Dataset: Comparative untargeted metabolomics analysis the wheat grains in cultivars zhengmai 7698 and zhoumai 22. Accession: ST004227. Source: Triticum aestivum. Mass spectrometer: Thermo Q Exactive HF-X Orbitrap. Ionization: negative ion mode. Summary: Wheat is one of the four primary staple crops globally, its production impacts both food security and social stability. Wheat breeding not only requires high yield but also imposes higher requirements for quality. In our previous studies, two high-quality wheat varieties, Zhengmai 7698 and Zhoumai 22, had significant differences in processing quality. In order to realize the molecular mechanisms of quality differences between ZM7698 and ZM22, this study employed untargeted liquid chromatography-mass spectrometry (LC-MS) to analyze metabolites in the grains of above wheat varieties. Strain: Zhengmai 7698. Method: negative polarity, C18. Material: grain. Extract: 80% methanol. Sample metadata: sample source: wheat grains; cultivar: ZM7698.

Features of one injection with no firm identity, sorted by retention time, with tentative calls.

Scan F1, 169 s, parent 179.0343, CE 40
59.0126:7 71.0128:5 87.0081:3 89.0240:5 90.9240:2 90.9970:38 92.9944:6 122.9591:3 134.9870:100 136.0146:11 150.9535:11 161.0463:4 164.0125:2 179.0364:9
Best ion formula, uncertain: C9H7O4-. This spectrum alone may not be enough to confirm it. Some main peaks are unassigned, so the spectrum may be mixed. The spectrum may be mixed.

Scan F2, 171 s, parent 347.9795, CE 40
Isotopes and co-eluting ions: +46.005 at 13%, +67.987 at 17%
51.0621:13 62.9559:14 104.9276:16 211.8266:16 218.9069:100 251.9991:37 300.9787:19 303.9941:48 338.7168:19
Reads as inorganic or metal-containing ion.

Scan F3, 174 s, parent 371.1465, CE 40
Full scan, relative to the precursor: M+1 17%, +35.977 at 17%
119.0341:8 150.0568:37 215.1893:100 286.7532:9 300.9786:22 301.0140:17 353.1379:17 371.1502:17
Best ion formula, uncertain: C16H23N2O8-. A better scan would help confirm this. Some main peaks are unassigned, so the spectrum may be mixed.

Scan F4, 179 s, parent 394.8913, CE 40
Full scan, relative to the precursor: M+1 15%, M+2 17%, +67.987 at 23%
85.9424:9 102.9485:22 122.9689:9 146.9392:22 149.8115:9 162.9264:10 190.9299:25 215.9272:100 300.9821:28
Reads as inorganic or metal-containing ion.

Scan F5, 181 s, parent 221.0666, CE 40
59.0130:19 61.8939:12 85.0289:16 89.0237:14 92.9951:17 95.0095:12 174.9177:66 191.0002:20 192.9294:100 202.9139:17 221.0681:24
Best ion formula, uncertain: C8H13O7-. May be an in-source fragment. Some main peaks are unassigned, so the spectrum may be mixed. The spectrum may be mixed.

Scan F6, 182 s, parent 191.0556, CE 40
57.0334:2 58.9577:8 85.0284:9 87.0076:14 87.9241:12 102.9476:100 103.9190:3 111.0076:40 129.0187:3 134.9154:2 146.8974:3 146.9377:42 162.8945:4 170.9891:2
Ion formula C7H11O6-; adduct and structure open. Some main peaks are unassigned, so the spectrum may be mixed. The spectrum may be mixed.

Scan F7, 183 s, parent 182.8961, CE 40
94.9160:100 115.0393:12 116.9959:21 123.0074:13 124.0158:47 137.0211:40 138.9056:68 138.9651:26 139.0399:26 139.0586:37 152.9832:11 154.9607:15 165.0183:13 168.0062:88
Losses from the precursor: CO2 to 138.9056. The spectrum may be mixed.

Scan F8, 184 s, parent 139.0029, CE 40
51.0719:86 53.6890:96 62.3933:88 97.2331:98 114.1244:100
Best ion formula, uncertain: C6H3O4-. May be an in-source fragment. Some main peaks are unassigned, so the spectrum may be mixed. The spectrum may be mixed.

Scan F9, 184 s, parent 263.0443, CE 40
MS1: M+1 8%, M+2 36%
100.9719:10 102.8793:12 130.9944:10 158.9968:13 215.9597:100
Reads as inorganic or metal-containing ion.

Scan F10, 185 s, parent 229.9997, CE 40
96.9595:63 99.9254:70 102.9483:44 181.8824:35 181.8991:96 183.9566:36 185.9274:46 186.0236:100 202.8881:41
Reads as inorganic or metal-containing ion. The spectrum may be mixed.

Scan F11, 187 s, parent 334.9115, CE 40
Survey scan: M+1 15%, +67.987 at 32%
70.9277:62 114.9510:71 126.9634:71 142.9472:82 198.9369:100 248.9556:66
Reads as inorganic or metal-containing ion.

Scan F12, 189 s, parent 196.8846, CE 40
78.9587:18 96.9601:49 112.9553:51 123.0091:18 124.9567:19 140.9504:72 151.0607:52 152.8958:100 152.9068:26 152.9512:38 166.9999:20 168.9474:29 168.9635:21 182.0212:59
Reads as inorganic or metal-containing ion. The spectrum may be mixed.

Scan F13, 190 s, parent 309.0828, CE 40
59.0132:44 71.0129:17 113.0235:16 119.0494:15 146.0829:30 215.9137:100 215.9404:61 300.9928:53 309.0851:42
Not annotated. The spectrum may be mixed.

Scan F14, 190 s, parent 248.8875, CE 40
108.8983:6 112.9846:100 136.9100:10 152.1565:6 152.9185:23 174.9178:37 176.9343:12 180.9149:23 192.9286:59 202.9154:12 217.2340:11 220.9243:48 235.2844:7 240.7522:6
Reads as inorganic or metal-containing ion. The spectrum may be mixed.

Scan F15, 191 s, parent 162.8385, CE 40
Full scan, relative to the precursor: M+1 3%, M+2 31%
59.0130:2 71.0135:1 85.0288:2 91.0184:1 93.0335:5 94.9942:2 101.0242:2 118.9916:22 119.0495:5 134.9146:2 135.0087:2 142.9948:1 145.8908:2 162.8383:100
Not annotated.
